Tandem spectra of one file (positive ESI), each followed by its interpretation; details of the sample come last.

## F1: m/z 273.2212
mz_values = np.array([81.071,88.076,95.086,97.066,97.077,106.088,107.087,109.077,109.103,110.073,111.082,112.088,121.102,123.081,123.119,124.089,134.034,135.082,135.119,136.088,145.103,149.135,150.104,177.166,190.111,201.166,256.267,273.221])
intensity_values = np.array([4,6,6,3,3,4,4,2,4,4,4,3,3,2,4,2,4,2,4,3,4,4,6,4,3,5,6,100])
Best ion formula, uncertain: C19H29O+. A better scan would help confirm this. RT = 8.9 min

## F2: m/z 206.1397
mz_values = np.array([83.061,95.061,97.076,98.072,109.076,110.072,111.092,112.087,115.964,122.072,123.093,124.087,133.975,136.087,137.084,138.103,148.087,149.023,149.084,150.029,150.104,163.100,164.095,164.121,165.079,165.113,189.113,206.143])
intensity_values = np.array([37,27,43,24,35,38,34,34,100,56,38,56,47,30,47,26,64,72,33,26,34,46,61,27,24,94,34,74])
Mass differences fit NH3 to 189.113. Small ions: 148.087 C8H10N3+, 138.103 C7H12N3+, 136.087 C7H10N3+, 124.087 C6H10N3+, 123.093 C7H11N2+, 111.092 C6H11N2+, 109.076 C6H9N2+, 97.076 C5H9N2+, 95.061 C5H7N2+, 83.061 C4H7N2+. RT = 8.9 min

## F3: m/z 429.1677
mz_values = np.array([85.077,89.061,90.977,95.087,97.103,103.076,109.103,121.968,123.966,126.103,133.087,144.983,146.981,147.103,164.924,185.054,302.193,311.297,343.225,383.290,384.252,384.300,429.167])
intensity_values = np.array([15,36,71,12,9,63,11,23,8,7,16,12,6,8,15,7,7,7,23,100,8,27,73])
Small ions: 147.103 C7H15O3+, 133.087 C6H13O3+, 109.103 C8H13+, 97.103 C7H13+, 95.087 C7H11+, 85.077 C4H9N2+. RT = 8.9 min

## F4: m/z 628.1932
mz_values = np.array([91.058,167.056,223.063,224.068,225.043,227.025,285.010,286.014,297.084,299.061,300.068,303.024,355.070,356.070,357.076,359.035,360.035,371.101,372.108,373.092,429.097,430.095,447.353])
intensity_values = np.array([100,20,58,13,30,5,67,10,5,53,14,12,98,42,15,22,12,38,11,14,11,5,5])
Likely siloxane background ion. (p = 0.95). RT = 8.9 min

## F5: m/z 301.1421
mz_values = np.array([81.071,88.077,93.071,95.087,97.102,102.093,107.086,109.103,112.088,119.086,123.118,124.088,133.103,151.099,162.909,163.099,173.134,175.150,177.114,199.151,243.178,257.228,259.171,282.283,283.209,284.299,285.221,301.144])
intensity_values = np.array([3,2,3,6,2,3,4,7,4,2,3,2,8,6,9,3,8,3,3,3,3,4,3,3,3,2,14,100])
Best ion formula, uncertain: C16H22NaO4+. A better scan would help confirm this. RT = 9.0 min

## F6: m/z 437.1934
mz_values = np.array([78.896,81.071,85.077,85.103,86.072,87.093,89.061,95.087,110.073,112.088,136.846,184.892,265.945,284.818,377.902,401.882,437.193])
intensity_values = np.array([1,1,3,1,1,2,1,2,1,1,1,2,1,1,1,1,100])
Best ion formula, uncertain: C24H30NaO6+. RT = 9.0 min

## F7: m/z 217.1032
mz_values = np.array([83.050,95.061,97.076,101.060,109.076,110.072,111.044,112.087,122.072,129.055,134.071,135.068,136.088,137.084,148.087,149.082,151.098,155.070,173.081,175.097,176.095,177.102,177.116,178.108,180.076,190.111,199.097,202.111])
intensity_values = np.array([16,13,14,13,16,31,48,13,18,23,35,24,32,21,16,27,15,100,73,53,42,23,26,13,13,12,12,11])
No confident match or formula. RT = 9.0 min

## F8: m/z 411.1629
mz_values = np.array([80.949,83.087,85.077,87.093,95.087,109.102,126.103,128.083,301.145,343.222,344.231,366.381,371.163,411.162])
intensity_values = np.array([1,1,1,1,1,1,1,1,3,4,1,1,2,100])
Best ion formula, uncertain: C18H28NaO9+. Another ion of the same compound would help confirm this. RT = 9.0 min

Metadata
Organism or sample type: Homo sapiens
MS platform: Q Exactive
Study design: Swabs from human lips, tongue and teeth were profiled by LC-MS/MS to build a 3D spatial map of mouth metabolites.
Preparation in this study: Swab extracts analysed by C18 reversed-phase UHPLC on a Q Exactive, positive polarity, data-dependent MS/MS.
Material: mouth swab
Method: C18 RP-UHPLC, Q Exactive, positive mode
Data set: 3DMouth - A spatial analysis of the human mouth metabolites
Tags: Human, Swab, Mouth, Teeth
